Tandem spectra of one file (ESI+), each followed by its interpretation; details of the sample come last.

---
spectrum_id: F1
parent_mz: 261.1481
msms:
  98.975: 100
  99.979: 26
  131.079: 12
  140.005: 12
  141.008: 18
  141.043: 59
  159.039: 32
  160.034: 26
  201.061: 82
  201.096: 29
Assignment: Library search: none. Formula: undetermined. RT 3.4 min.

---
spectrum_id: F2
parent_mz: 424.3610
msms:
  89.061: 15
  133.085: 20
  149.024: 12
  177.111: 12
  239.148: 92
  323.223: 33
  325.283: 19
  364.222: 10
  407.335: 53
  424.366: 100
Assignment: The ion is C22H50NO6+. This scan alone may not settle the call. RT 3.0 min.

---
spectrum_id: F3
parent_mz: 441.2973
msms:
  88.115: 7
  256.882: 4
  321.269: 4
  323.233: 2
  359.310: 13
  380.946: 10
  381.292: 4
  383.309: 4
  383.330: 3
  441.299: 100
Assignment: Best ion formula, uncertain: C26H42NaO4+. This ion alone may not settle the call. RT 3.4 min.

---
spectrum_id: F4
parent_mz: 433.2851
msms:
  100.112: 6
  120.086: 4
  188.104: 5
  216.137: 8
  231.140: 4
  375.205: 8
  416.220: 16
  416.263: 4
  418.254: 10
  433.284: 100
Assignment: Best ion formula, uncertain: C28H37N2O2+. This scan alone may not settle the call. RT 3.4 min.

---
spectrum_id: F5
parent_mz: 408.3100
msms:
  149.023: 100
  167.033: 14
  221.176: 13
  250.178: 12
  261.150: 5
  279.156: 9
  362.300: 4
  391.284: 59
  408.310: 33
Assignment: Likely formula C24H38O4 ([M+NH4]+, ion C24H42NO4+). RT 3.2 min.
Possible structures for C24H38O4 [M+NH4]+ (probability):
- Bis(2-ethylhexyl) terephthalate, CCCCC(CC)COC(=O)c1ccc(C(=O)OCC(CC)CCCC)cc1: 30%
- bis(2-ethylhexyl) benzene-1,3-dicarboxylate, CCCCC(CC)COC(=O)c1cccc(C(=O)OCC(CC)CCCC)c1: 9%
- dioctyl benzene-1,4-dicarboxylate, CCCCCCCCOC(=O)c1ccc(C(=O)OCCCCCCCC)cc1: 6%
- bis(6-methylheptyl) benzene-1,3-dicarboxylate, CC(C)CCCCCOC(=O)c1cccc(C(=O)OCCCCCC(C)C)c1: 4%
- dioctyl benzene-1,3-dicarboxylate, CCCCCCCCOC(=O)c1cccc(C(=O)OCCCCCCCC)c1: 4%
- other: 47%
Peak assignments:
- m/z 408.310 C24H42NO4+ precursor
- m/z 391.284 C24H39O4+ (loss of NH3)
- m/z 221.176 C11H25O4+ (loss of C13H17N)
- m/z 149.023 C8H5O3+

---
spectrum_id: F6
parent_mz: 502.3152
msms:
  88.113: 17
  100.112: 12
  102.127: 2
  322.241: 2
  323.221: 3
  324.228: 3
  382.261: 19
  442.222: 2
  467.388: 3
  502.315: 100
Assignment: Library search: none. Formula: undetermined. By mass alone: 102.127 C6H16N+, 100.112 C6H14N+. RT 3.4 min.

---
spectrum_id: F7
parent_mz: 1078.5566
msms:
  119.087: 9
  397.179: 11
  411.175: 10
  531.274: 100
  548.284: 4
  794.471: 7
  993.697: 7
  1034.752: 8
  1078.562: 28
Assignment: Best ion formula, uncertain: C66H80NO12+. This ion alone may not settle the call. RT 3.1 min.

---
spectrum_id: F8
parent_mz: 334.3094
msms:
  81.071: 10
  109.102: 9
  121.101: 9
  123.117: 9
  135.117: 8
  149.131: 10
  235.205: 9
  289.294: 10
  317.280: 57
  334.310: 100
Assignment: Best ion formula, uncertain: C22H40NO+. RT 3.3 min.

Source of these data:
Organism or sample type: Rattus norvegicus
Sex: Male
Treatment: untrained control
Method: RP LC-QTOF
Strain: high capacity runner (HCR)
Time: 126 week of age
Material: plasma
Study: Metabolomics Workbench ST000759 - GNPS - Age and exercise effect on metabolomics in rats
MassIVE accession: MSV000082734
